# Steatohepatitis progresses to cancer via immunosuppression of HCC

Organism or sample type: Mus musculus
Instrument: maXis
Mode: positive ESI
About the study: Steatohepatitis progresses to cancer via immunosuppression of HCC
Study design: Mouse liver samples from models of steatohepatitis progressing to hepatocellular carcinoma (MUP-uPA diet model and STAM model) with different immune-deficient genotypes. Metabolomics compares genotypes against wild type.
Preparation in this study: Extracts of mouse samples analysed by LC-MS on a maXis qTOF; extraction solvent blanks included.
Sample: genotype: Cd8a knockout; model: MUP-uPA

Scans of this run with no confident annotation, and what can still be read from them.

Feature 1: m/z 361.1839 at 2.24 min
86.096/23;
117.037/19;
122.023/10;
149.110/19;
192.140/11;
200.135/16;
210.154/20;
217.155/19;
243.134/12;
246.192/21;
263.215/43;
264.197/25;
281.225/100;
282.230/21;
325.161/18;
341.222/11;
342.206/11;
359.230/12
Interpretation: Best ion formula, uncertain: C16H26N4NaO4+. This ion alone may not settle the call. Much of the strong signal is not assigned to this ion.

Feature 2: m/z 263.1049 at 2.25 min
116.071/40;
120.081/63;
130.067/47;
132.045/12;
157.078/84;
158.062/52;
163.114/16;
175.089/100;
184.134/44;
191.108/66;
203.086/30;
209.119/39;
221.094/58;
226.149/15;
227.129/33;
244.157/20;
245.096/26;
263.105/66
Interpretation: Best ion formula, uncertain: C13H15N2O4+. A better scan would help confirm this.

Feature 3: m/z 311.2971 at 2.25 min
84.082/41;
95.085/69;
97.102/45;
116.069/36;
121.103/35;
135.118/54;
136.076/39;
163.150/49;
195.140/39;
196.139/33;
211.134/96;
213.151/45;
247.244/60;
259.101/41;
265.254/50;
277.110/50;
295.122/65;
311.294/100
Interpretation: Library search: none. No formula scored well. Losses from the precursor: C2H6O to 265.254. Small ions: 97.102 C7H13+, 84.082 C5H10N+. Often a marker: 84.082 (lysine or pipecolate immonium); isomers are possible.

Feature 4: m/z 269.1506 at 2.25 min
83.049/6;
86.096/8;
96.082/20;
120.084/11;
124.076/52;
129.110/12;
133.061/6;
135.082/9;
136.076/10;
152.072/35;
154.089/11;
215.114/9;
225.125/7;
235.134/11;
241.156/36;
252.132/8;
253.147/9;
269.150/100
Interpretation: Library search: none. No formula scored well. Losses from the precursor: CO to 241.156. Small ions: 96.082 C6H10N+, 86.096 C5H12N+. Often a marker: 86.096 (leucine or isoleucine immonium); isomers are possible.

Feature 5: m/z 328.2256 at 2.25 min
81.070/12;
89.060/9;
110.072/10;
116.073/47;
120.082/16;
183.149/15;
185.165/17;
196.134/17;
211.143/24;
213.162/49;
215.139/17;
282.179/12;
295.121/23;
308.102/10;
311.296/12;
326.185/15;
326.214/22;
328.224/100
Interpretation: Ion C16H30N3O4+, likely [M+H]+ of C16H29N3O4; structure open. A better scan would help confirm this.
Ranked candidates for C16H29N3O4 [M+H]+: Ile-Val-Pro, CCC(C)C(N)C(=O)NC(C(=O)N1CCCC1C(=O)O)C(C)C 7%; Leu-Val-Pro, CC(C)CC(N)C(=O)NC(C(=O)N1CCCC1C(=O)O)C(C)C 5%; not listed 88%

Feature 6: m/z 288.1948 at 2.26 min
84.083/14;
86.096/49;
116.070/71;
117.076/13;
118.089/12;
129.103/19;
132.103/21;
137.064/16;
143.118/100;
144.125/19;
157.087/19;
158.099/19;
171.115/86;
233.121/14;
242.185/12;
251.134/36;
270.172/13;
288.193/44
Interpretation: Best ion formula, uncertain: C13H26N3O4+. A better scan would help confirm this.
Ranked candidates for C13H25N3O4 [M+H]+: Ile-Gly-Val, CCC(C)C(N)C(=O)NCC(=O)NC(C(=O)O)C(C)C 9%; Gly-Ile-Val, CCC(C)C(NC(=O)CN)C(=O)NC(C(=O)O)C(C)C 5%; Gly-Leu-Val, CC(C)CC(NC(=O)CN)C(=O)NC(C(=O)O)C(C)C 4%; Leu-Gly-Val, CC(C)CC(N)C(=O)NCC(=O)NC(C(=O)O)C(C)C 3%; not listed 79%

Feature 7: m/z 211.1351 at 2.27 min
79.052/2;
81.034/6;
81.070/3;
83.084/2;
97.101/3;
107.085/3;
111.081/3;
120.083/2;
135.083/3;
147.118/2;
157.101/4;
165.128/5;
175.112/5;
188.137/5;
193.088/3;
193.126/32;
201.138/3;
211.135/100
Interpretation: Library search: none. No formula scored well. Losses from the precursor: H2O to 193.126, 2 H2O to 175.112, CH2O2 to 165.128. Small ions: 97.101 C7H13+.

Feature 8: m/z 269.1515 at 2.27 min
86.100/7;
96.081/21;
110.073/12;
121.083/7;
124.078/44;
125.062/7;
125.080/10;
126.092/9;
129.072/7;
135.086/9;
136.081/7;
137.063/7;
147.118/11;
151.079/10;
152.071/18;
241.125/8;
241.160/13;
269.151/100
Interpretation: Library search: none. No formula scored well. Small ions: 96.081 C6H10N+.

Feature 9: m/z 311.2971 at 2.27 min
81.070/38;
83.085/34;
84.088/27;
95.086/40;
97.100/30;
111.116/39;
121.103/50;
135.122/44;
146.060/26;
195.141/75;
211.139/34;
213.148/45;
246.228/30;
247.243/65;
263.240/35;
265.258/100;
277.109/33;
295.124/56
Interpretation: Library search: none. No formula scored well. Small ions: 111.116 C8H15+, 97.100 C7H13+, 95.086 C7H11+, 83.085 C6H11+.

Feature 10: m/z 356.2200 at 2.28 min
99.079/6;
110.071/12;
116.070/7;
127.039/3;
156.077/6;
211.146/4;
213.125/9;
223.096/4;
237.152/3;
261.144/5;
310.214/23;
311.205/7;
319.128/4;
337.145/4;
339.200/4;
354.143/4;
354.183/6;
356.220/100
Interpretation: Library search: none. Tentative formulas, best first: C17H30N3O5+ 0.11. Losses from the precursor: CH2O2 to 310.214. Small ions: 116.070 C5H10NO2+.

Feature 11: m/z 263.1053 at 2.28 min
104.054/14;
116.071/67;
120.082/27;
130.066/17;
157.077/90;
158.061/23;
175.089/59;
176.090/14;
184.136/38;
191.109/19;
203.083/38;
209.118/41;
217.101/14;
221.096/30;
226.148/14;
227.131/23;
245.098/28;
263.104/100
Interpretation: Best ion formula, uncertain: C13H15N2O4+. A better scan would help confirm this.

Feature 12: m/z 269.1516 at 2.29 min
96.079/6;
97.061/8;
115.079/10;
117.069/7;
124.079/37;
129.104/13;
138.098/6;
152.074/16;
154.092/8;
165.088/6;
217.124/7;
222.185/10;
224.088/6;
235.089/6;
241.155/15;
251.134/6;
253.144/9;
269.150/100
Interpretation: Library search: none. No formula scored well. Losses from the precursor: CO to 241.155. Small ions: 129.104 C6H13N2O+.

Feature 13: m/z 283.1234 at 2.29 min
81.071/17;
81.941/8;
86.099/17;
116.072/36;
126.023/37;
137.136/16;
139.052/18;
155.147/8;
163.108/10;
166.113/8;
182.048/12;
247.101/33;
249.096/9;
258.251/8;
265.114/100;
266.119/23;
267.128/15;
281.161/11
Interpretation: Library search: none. No formula scored well. Losses from the precursor: H2O to 265.114, 2 H2O to 247.101. Small ions: 81.071 C6H9+.

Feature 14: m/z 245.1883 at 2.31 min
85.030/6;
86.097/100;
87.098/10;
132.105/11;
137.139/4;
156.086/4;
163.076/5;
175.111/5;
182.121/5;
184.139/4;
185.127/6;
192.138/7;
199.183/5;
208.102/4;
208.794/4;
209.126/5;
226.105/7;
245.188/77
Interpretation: Main product ions: 192.138 C12H18NO+, 86.097 C5H12N+. Best ion formula, uncertain: C12H25N2O3+.
Ranked candidates for C12H24N2O3 [M+H]+: Leucylleucine, CC(C)CC(N)C(=O)NC(CC(C)C)C(=O)O 16%; H-Leu-Ile-OH, CCC(C)C(NC(=O)C(N)CC(C)C)C(=O)O 5%; 2-(2-aminohexanoylamino)-4-methylpentanoic acid, CCCCC(N)C(=O)NC(CC(C)C)C(=O)O 4%; not listed 75%

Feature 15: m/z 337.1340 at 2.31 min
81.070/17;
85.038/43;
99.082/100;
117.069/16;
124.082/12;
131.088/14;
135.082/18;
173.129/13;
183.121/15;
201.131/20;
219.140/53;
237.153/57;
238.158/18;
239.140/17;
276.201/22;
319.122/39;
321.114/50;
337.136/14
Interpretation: Best ion formula, uncertain: C14H22N2NaO6+. This ion alone may not settle the call.

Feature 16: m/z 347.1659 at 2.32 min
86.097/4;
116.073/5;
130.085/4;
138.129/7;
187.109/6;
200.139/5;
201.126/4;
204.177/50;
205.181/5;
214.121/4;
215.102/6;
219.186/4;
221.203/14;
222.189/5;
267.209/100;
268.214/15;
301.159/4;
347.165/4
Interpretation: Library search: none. No formula scored well. Losses from the precursor: SO3 to 267.209. Small ions: 138.129 C9H16N+.

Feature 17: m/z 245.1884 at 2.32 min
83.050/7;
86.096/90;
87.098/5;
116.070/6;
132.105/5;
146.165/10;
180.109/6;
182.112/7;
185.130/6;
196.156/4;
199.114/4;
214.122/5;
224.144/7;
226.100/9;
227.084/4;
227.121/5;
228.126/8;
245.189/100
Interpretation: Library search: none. No formula scored well. Small ions: 86.096 C5H12N+. Often a marker: 86.096 (leucine or isoleucine immonium); isomers are possible.

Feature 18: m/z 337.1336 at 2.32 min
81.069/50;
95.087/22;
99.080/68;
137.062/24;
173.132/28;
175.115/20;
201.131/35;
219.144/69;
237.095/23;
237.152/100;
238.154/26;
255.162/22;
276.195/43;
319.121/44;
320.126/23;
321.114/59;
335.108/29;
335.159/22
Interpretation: Best ion formula, uncertain: C14H22N2NaO6+. This ion alone may not settle the call.

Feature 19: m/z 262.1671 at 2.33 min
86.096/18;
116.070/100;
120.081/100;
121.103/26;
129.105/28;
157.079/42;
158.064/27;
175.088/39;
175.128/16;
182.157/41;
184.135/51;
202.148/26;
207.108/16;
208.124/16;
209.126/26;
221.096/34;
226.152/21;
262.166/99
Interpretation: Best ion formula, uncertain: C12H24NO5+. A better scan would help confirm this.

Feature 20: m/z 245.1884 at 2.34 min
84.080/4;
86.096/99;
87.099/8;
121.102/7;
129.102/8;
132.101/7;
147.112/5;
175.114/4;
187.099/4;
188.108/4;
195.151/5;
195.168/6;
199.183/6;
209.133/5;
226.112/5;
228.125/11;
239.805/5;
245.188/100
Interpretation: Ion C12H25N2O3+, likely [M+H]+ of C12H24N2O3; structure open. Likely class: Carboxylic acids and derivatives. A better scan would help confirm this.
Ranked candidates for C12H24N2O3 [M+H]+: Leucylleucine, CC(C)CC(N)C(=O)NC(CC(C)C)C(=O)O 6%; H-Leu-Ile-OH, CCC(C)C(NC(=O)C(N)CC(C)C)C(=O)O 6%; not listed 88%

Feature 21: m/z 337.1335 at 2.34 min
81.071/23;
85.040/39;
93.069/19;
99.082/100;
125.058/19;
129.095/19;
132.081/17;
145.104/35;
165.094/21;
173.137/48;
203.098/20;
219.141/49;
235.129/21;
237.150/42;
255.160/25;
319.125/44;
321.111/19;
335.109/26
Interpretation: Best ion formula, uncertain: C14H22N2NaO6+. This ion alone may not settle the call.

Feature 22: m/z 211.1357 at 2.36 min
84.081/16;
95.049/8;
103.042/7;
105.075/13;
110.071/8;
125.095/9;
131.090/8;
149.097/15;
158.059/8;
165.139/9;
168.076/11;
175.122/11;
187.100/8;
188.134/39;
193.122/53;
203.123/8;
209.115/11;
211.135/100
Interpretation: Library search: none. No formula scored well.

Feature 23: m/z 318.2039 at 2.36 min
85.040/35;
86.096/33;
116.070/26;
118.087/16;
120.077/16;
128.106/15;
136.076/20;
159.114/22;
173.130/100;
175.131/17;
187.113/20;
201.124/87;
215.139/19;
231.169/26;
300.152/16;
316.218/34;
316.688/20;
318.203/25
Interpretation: Ion C14H28N3O5+, likely [M+H]+ of C14H27N3O5; structure open. A better scan would help confirm this.
Ranked candidates for C14H27N3O5 [M+H]+: Leu-Ser-Val, CC(C)CC(N)C(=O)NC(CO)C(=O)NC(C(=O)O)C(C)C 11%; Ser-Val-Ile, CCC(C)C(NC(=O)C(NC(=O)C(N)CO)C(C)C)C(=O)O 9%; Ile-Ser-Val, CCC(C)C(N)C(=O)NC(CO)C(=O)NC(C(=O)O)C(C)C 6%; Ser-Ile-Val, CCC(C)C(NC(=O)C(N)CO)C(=O)NC(C(=O)O)C(C)C 6%; Val-Ser-Ile, CCC(C)C(NC(=O)C(CO)NC(=O)C(N)C(C)C)C(=O)O 5%; not listed 63%

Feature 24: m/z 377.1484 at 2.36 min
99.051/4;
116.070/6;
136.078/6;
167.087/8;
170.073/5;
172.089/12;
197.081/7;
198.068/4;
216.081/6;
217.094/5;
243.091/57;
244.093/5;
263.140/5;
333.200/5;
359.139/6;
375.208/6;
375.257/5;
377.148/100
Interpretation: Main product ions: 263.140 C14H19N2O3+, 216.081 C16H10N+, 167.087 C13H11+, 116.070 C5H10NO2+. Tentatively Riboflavin, Cc1cc2nc3c(=O)[nH]c(=O)nc-3n(CC(O)C(O)C(O)CO)c2cc1C (C17H20N4O6, [M+H]+). Likely class: Pteridines and derivatives.
Ranked candidates for C17H20N4O6 [M+H]+: Riboflavin, Cc1cc2nc3c(=O)[nH]c(=O)nc-3n(CC(O)C(O)C(O)CO)c2cc1C 58%; Cc1ccc2c(nc3c(=O)[nH]c(=O)nc-3n2CC(O)C(O)C(O)CO)c1C 7%; not listed 35%

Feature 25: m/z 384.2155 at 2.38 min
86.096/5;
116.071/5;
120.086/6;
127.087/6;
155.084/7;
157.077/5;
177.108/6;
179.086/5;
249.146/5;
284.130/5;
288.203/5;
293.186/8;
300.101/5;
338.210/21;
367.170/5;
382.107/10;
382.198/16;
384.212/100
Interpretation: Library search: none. No formula scored well. Losses from the precursor: CH2O2 to 338.210. Small ions: 116.071 C5H10NO2+, 86.096 C5H12N+. Often a marker: 86.096 (leucine or isoleucine immonium); isomers are possible.
